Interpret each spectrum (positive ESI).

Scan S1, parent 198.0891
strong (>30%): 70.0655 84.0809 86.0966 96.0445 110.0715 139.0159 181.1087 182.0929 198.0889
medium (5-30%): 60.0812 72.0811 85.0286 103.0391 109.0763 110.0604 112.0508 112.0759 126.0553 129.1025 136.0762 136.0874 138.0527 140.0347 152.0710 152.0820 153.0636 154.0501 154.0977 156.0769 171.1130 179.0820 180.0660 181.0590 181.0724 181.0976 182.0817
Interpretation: Composition C8H17KNO2+; not identified further. Another ion of the same compound would help confirm this. RT 15 s.

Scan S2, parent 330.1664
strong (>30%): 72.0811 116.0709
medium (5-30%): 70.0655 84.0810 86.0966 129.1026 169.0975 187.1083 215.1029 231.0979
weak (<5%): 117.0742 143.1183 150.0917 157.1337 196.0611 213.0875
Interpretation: Likely Val-Asp-Pro, CC(C)C(N)C(=O)NC(CC(=O)O)C(=O)N1CCCC1C(=O)O or a close isomer (C14H23N3O6, [M+H]+). Class: Carboxylic acids and derivatives. RT 26 s.
Peak assignments: 70.0655 = C4H8N+ | 72.0811 = C4H10N+ | 84.0810 = C5H10N+ | 86.0966 = C5H12N+ | 116.0709 = C5H10NO2+ | 129.1026 = C6H13N2O+ | 150.0917 = C9H12NO+ | 169.0975 = C8H13N2O2+ | 187.1083 = C8H15N2O3+ | 196.0611 = C9H10NO4+ | 215.1029 = C9H15N2O4+ | 231.0979 = C9H15N2O5+ (C5H9NO lost)
Structure candidates for C14H23N3O6 [M+H]+, most likely first: 77% Val-Asp-Pro, CC(C)C(N)C(=O)NC(CC(=O)O)C(=O)N1CCCC1C(=O)O | 23% something else

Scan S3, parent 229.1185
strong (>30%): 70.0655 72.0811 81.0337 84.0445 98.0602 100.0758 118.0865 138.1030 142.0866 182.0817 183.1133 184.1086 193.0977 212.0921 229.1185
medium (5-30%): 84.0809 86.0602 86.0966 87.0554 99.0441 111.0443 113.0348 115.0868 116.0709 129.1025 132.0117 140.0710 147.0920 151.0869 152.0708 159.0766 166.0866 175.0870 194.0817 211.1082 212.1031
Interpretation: C10H17N2O4+; most likely C10H16N2O4 as [M+H]+. No structure assigned. Class: Carboxylic acids and derivatives. RT 22 s.
Peak assignments: 70.0655 = C4H8N+ | 72.0811 = C4H10N+ | 81.0337 = C5H5O+ | 84.0445 = C4H6NO+ | 84.0809 = C5H10N+ | 86.0602 = C4H8NO+ | 86.0966 = C5H12N+ | 87.0554 = C3H7N2O+ | 98.0602 = C5H8NO+ | 99.0441 = C5H7O2+ | 100.0758 = C5H10NO+ | 111.0443 = C6H7O2+ | 113.0348 = C4H5N2O2+ | 115.0868 = C5H11N2O+ | 116.0709 = C5H10NO2+ | 118.0865 = C5H12NO2+ | 129.1025 = C6H13N2O+ | 140.0710 = C7H10NO2+ (C3H7NO2 lost) | 142.0866 = C7H12NO2+ (C3H5NO2 lost) | 147.0920 = C9H11N2+ (CH6O4 lost) | 151.0869 = C8H11N2O+ (C2H6O3 lost) | 152.0708 = C8H10NO2+ (C2H7NO2 lost) | 159.0766 = C6H11N2O3+ (C4H6O lost) | 166.0866 = C9H12NO2+ (CH5NO2 lost) | 175.0870 = C10H11N2O+ (3 H2O lost) | 182.0817 = C9H12NO3+ (CH5NO lost) | 183.1133 = C9H15N2O2+ (CH2O2 lost) | 193.0977 = C10H13N2O2+ (2 H2O lost) | 194.0817 = C10H12NO3+ (H2O + NH3 lost) | 211.1082 = C10H15N2O3+ (H2O lost) | 212.0921 = C10H14NO4+ (NH3 lost) | 229.1185 = precursor

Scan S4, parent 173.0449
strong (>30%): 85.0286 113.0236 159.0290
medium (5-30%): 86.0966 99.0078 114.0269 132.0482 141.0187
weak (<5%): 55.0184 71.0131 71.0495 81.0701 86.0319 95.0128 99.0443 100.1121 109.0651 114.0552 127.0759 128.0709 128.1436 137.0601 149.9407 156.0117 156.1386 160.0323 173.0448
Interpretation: C7H9O5+; most likely C7H8O5 as [M+H]+. No structure assigned. RT 46 s.
Peak assignments: 55.0184 = C3H3O+ | 85.0286 = C4H5O2+ (C3H4O3 lost) | 95.0128 = C5H3O2+ (C2H6O3 lost) | 99.0078 = C4H3O3+ (C3H6O2 lost) | 113.0236 = C5H5O3+ (C2H4O2 lost) | 141.0187 = C6H5O4+ (CH4O lost) | 159.0290 = C6H7O5+ (CH2 lost) | 173.0448 = precursor
Structure candidates for C7H8O5 [M+H]+, most likely first: 19% methyl 2,6-dioxooxane-4-carboxylate, COC(=O)C1CC(=O)OC(=O)C1 | 4% methyl 2-(2,5-dioxooxolan-3-yl)acetate, COC(=O)CC1CC(=O)OC1=O | 3% COC(=O)C1CCC(=O)OC1=O (in silico) | 74% something else

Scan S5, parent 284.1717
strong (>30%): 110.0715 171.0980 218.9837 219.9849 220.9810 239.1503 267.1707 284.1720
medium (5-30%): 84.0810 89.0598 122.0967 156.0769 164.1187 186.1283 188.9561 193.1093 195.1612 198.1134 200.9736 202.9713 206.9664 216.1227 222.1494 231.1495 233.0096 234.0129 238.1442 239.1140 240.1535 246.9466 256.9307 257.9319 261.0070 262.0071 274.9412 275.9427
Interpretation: Tentative composition C12H22N5O3+. The call may need more than this one scan. RT 12 s.

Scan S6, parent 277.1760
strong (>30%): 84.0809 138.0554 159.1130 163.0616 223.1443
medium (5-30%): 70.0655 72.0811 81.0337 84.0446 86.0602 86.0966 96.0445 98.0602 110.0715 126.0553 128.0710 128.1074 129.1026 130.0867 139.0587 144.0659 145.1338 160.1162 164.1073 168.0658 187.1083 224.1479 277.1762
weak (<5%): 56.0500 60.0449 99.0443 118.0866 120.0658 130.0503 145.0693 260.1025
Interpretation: C12H25N2O5+; most likely C12H24N2O5 as [M+H]+. No structure assigned. This scan alone may not settle the call. RT 19 s.
Peak assignments: 56.0500 = C3H6N+ | 60.0449 = C2H6NO+ | 70.0655 = C4H8N+ | 72.0811 = C4H10N+ | 81.0337 = C5H5O+ | 84.0446 = C4H6NO+ | 84.0809 = C5H10N+ | 86.0602 = C4H8NO+ | 86.0966 = C5H12N+ | 96.0445 = C5H6NO+ | 98.0602 = C5H8NO+ | 118.0866 = C5H12NO2+ | 126.0553 = C6H8NO2+ | 128.0710 = C6H10NO2+ | 128.1074 = C7H14NO+ | 129.1026 = C6H13N2O+ | 130.0503 = C5H8NO3+ | 130.0867 = C6H12NO2+ | 138.0554 = C7H8NO2+ | 144.0659 = C6H10NO3+ | 145.1338 = C7H17N2O+ | 159.1130 = C7H15N2O2+ | 164.1073 = C10H14NO+ | 187.1083 = C8H15N2O3+ (C4H10O2 lost) | 223.1443 = C12H19N2O2+ (3 H2O lost) | 277.1762 = precursor
Structure candidates for C12H24N2O5 [M+H]+, most likely first: 10% CC(=O)NCCCCCNCC(=O)C(O)C(O)CO (in silico) | 90% something else

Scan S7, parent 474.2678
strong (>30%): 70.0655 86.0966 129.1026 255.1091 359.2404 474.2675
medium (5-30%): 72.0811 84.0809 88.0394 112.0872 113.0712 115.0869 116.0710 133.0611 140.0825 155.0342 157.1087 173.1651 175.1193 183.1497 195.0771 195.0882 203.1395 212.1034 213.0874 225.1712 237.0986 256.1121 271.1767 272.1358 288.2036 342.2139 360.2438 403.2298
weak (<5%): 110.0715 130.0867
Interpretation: Low-mass fragments fit 173.1651 C9H21N2O+, 157.1087 C6H13N4O+, 155.0342 C7H7O4+, 140.0825 C6H10N3O+, 130.0867 C6H12NO2+, 129.1026 C6H13N2O+, 116.0710 C5H10NO2+, 115.0869 C5H11N2O+, 113.0712 C5H9N2O+, 112.0872 C5H10N3+, 110.0715 C5H8N3+, 88.0394 C3H6NO2+, 86.0966 C5H12N+, 84.0809 C5H10N+, 72.0811 C4H10N+, 70.0655 C4H8N+. RT 28 s.

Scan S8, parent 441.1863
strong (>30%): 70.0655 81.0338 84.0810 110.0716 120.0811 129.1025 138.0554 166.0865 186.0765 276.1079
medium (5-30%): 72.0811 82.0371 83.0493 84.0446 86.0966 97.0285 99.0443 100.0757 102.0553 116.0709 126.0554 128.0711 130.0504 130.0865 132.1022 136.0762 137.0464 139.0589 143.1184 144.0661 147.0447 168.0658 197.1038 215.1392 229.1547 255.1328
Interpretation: C20H29N2O9+; most likely C20H28N2O9 as [M+H]+. No structure assigned. RT 32 s.
Peak assignments: 70.0655 = C4H8N+ | 72.0811 = C4H10N+ | 81.0338 = C5H5O+ | 83.0493 = C5H7O+ | 84.0446 = C4H6NO+ | 84.0810 = C5H10N+ | 86.0966 = C5H12N+ | 97.0285 = C5H5O2+ | 99.0443 = C5H7O2+ | 100.0757 = C5H10NO+ | 102.0553 = C4H8NO2+ | 116.0709 = C5H10NO2+ | 120.0811 = C8H10N+ | 126.0554 = C6H8NO2+ | 128.0711 = C6H10NO2+ | 129.1025 = C6H13N2O+ | 130.0504 = C5H8NO3+ | 130.0865 = C6H12NO2+ | 132.1022 = C6H14NO2+ | 136.0762 = C8H10NO+ | 138.0554 = C7H8NO2+ | 143.1184 = C7H15N2O+ | 144.0661 = C6H10NO3+ | 147.0447 = C9H7O2+ | 166.0865 = C9H12NO2+ | 168.0658 = C8H10NO3+ | 186.0765 = C8H12NO4+ | 215.1392 = C10H19N2O3+ | 229.1547 = C11H21N2O3+ | 276.1079 = C11H18NO7+
Structure candidates for C20H28N2O9 [M+H]+, most likely first: 12% CC(=O)NC1C(O)OC(CO)C(O)C1OC(C)C(=O)NC(Cc1ccccc1)C(=O)O (in silico) | 88% something else

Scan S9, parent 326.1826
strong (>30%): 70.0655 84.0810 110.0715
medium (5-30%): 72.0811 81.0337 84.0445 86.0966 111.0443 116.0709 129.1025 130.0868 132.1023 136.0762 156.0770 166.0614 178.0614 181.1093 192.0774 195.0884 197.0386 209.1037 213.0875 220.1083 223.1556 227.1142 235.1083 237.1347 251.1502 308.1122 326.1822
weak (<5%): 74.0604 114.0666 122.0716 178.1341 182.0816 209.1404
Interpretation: C14H24N5O4+; most likely C14H23N5O4 as [M+H]+. No structure assigned. RT 20 s.
Peak assignments: 70.0655 = C4H8N+ | 72.0811 = C4H10N+ | 74.0604 = C3H8NO+ | 81.0337 = C5H5O+ | 84.0445 = C4H6NO+ | 84.0810 = C5H10N+ | 86.0966 = C5H12N+ | 110.0715 = C5H8N3+ | 111.0443 = C6H7O2+ | 114.0666 = C4H8N3O+ | 116.0709 = C5H10NO2+ | 129.1025 = C6H13N2O+ | 130.0868 = C6H12NO2+ | 132.1023 = C6H14NO2+ | 136.0762 = C8H10NO+ | 156.0770 = C6H10N3O2+ | 166.0614 = C7H8N3O2+ | 178.0614 = C8H8N3O2+ | 178.1341 = C10H16N3+ | 181.1093 = C8H13N4O+ | 182.0816 = C9H12NO3+ | 192.0774 = C9H10N3O2+ | 195.0884 = C8H11N4O2+ | 209.1037 = C9H13N4O2+ | 209.1404 = C10H17N4O+ | 213.0875 = C9H13N2O4+ | 220.1083 = C11H14N3O2+ | 223.1556 = C11H19N4O+ | 227.1142 = C9H15N4O3+ (C5H9NO lost) | 235.1083 = C12H15N2O3+ (C2H9N3O lost) | 237.1347 = C11H17N4O2+ (C3H7NO2 lost) | 251.1502 = C12H19N4O2+ (C2H5NO2 lost) | 326.1822 = precursor
Structure candidates for C14H23N5O4 [M+H]+, most likely first: 22% CC(NC(=O)C(N)Cc1cnc[nH]1)C(=O)NC(C(=O)O)C(C)C | 6% CCC(C)C(NC(=O)C(N)Cc1cnc[nH]1)C(=O)NCC(=O)O | 5% CC(NC(=O)C(NC(=O)C(N)Cc1cnc[nH]1)C(C)C)C(=O)O | 4% CC(C)CC(NC(=O)C(N)Cc1cnc[nH]1)C(=O)NCC(=O)O | 63% something else

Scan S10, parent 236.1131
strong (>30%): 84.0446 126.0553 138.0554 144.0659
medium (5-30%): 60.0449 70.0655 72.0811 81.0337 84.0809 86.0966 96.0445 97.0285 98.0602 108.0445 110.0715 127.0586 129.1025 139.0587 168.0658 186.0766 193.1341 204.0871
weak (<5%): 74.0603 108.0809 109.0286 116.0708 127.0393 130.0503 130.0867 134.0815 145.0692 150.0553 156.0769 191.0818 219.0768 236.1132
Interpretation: Likely Methyl 2-acetamido-2-deoxy-glucopyranoside, COC1OC(CO)C(O)C(O)C1NC(C)=O or a close isomer (C9H17NO6, [M+H]+). RT 18 s.
Peak assignments: 60.0449 = C2H6NO+ | 70.0655 = C4H8N+ | 72.0811 = C4H10N+ | 74.0603 = C3H8NO+ | 81.0337 = C5H5O+ | 84.0446 = C4H6NO+ | 84.0809 = C5H10N+ | 86.0966 = C5H12N+ | 96.0445 = C5H6NO+ | 97.0285 = C5H5O2+ | 98.0602 = C5H8NO+ | 108.0445 = C6H6NO+ | 108.0809 = C7H10N+ | 126.0553 = C6H8NO2+ | 127.0393 = C6H7O3+ | 130.0503 = C5H8NO3+ | 130.0867 = C6H12NO2+ | 138.0554 = C7H8NO2+ (C2H10O4 lost) | 144.0659 = C6H10NO3+ (C3H8O3 lost) | 168.0658 = C8H10NO3+ (CH8O3 lost) | 186.0766 = C8H12NO4+ (CH6O2 lost) | 204.0871 = C8H14NO5+ (CH4O lost) | 236.1132 = precursor
Structure candidates for C9H17NO6 [M+H]+, most likely first: 29% Methyl 2-acetamido-2-deoxy-glucopyranoside, COC1OC(CO)C(O)C(O)C1NC(C)=O | 4% COC1OC(CO)C(O)C(NC(C)=O)C1O | 3% COC1OC(C(O)CO)C(O)C1NC(C)=O | 64% something else

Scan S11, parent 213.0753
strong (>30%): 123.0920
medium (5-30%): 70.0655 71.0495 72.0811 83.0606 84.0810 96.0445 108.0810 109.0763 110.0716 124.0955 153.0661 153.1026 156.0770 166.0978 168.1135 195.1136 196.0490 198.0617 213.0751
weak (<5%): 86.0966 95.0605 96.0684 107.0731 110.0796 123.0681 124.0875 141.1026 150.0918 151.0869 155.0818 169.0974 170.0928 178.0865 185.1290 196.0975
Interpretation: Composition C6H14KN4O2+; not identified further. Another ion of the same compound would help confirm this. RT 14 s.

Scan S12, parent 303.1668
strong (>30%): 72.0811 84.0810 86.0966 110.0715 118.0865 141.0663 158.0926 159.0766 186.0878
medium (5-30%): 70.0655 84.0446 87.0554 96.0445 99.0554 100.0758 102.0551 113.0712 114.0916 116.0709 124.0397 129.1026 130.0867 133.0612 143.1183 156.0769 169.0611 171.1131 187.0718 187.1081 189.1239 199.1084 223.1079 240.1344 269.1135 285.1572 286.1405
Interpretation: [M+H]+ of C12H22N4O5; a weak lead is Asn-Ala-Val, CC(NC(=O)C(N)CC(N)=O)C(=O)NC(C(=O)O)C(C)C or something close to it. RT 23 s.
Peak assignments: 70.0655 = C4H8N+ | 72.0811 = C4H10N+ | 84.0446 = C4H6NO+ | 84.0810 = C5H10N+ | 86.0966 = C5H12N+ | 87.0554 = C3H7N2O+ | 96.0445 = C5H6NO+ | 99.0554 = C4H7N2O+ | 100.0758 = C5H10NO+ | 102.0551 = C4H8NO2+ | 110.0715 = C5H8N3+ | 113.0712 = C5H9N2O+ | 114.0916 = C6H12NO+ | 116.0709 = C5H10NO2+ | 118.0865 = C5H12NO2+ | 124.0397 = C6H6NO2+ | 129.1026 = C6H13N2O+ | 130.0867 = C6H12NO2+ | 133.0612 = C4H9N2O3+ | 141.0663 = C6H9N2O2+ | 143.1183 = C7H15N2O+ | 156.0769 = C6H10N3O2+ | 158.0926 = C6H12N3O2+ | 159.0766 = C6H11N2O3+ | 169.0611 = C7H9N2O3+ | 171.1131 = C8H15N2O2+ | 186.0878 = C7H12N3O3+ | 187.0718 = C7H11N2O4+ | 187.1081 = C8H15N2O3+ | 189.1239 = C8H17N2O3+ | 199.1084 = C9H15N2O3+ | 223.1079 = C11H15N2O3+ (CH8N2O2 lost) | 240.1344 = C11H18N3O3+ (CH5NO2 lost) | 285.1572 = C12H21N4O4+ (H2O lost) | 286.1405 = C12H20N3O5+ (NH3 lost)
Structure candidates for C12H22N4O5 [M+H]+, most likely first: 62% Asn-Ala-Val, CC(NC(=O)C(N)CC(N)=O)C(=O)NC(C(=O)O)C(C)C | 38% something else

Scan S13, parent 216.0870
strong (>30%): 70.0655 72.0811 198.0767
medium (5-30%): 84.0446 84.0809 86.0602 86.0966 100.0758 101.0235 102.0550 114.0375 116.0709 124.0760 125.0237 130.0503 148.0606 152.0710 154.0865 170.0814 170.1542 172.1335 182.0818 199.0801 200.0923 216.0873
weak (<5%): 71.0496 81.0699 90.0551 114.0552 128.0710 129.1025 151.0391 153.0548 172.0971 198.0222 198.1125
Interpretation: Likely Succinyl-L-proline, O=C(O)CCC(=O)N1CCCC1C(=O)O (C9H13NO5, [M+H]+). RT 41 s.
Peak assignments: 70.0655 = C4H8N+ pyrrolinium (proline/pyrrolidine immonium) | 72.0811 = C4H10N+ | 84.0446 = C4H6NO+ | 84.0809 = C5H10N+ | 86.0602 = C4H8NO+ | 86.0966 = C5H12N+ | 100.0758 = C5H10NO+ | 101.0235 = C4H5O3+ | 102.0550 = C4H8NO2+ | 116.0709 = C5H10NO2+ | 124.0760 = C7H10NO+ (C2H4O4 lost) | 125.0237 = C6H5O3+ (C3H9NO2 lost) | 130.0503 = C5H8NO3+ (C4H6O2 lost) | 148.0606 = C5H10NO4+ (C4H4O lost) | 152.0710 = C8H10NO2+ (CH2O2 + H2O lost) | 154.0865 = C8H12NO2+ (CH2O3 lost) | 170.0814 = C8H12NO3+ (CH2O2 lost) | 198.0767 = C9H12NO4+ (H2O lost) | 216.0873 = precursor
Structure candidates for C9H13NO5 [M+H]+, most likely first: 83% Succinyl-L-proline, O=C(O)CCC(=O)N1CCCC1C(=O)O | 17% something else

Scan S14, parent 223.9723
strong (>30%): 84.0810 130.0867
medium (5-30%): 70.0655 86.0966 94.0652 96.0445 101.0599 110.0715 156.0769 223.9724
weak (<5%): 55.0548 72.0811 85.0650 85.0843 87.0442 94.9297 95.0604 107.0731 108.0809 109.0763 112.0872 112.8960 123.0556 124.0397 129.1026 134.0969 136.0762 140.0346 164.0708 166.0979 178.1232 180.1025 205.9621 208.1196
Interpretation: Unknown. RT 15 s.

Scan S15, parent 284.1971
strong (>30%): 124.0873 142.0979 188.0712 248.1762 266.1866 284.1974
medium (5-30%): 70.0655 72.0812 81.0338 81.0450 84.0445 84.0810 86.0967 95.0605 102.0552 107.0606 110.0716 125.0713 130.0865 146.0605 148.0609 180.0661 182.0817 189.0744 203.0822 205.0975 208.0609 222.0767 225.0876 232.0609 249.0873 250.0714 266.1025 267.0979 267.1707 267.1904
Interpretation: C14H26N3O3+; most likely C14H25N3O3 as [M+H]+. No structure assigned. RT 42 s.
Peak assignments: 70.0655 = C4H8N+ | 72.0812 = C4H10N+ | 81.0338 = C5H5O+ | 81.0450 = C4H5N2+ | 84.0445 = C4H6NO+ | 84.0810 = C5H10N+ | 86.0967 = C5H12N+ | 95.0605 = C5H7N2+ | 102.0552 = C4H8NO2+ | 107.0606 = C6H7N2+ | 110.0716 = C5H8N3+ | 124.0873 = C6H10N3+ | 125.0713 = C6H9N2O+ | 130.0865 = C6H12NO2+ | 142.0979 = C6H12N3O+ | 146.0605 = C9H8NO+ | 182.0817 = C9H12NO3+ | 248.1762 = C14H22N3O+ (2 H2O lost) | 266.1866 = C14H24N3O2+ (H2O lost) | 267.1707 = C14H23N2O3+ (NH3 lost) | 284.1974 = precursor

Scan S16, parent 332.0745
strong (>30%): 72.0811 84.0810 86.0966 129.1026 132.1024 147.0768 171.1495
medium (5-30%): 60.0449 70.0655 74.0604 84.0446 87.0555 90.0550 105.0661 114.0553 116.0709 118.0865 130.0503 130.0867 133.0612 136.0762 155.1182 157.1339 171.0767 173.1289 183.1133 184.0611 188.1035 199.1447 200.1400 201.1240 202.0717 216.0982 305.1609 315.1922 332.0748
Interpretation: Tentatively N-Acetylmuramic Acid, CC(=O)NC1C(O)OC(CO)C(O)C1OC(C)C(=O)O (C11H19NO8, [M+K]+). Another ion of the same compound would help confirm this. RT 22 s.
Peak assignments: 60.0449 = C2H6NO+ | 70.0655 = C4H8N+ | 72.0811 = C4H10N+ | 74.0604 = C3H8NO+ | 84.0446 = C4H6NO+ | 84.0810 = C5H10N+ | 86.0966 = C5H12N+ | 90.0550 = C3H8NO2+ | 114.0553 = C5H8NO2+ | 116.0709 = C5H10NO2+ | 118.0865 = C5H12NO2+ | 130.0503 = C5H8NO3+ | 130.0867 = C6H12NO2+ | 132.1024 = C6H14NO2+ | 136.0762 = C8H10NO+ | 184.0611 = C8H10NO4+ | 202.0717 = C8H12NO5+ | 332.0748 = precursor

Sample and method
Source: Homo sapiens
Instrument: Q Exactive
Preparation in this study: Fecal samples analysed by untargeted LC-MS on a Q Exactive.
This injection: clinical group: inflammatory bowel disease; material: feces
Project: IBD Stool Samples Metabolomics
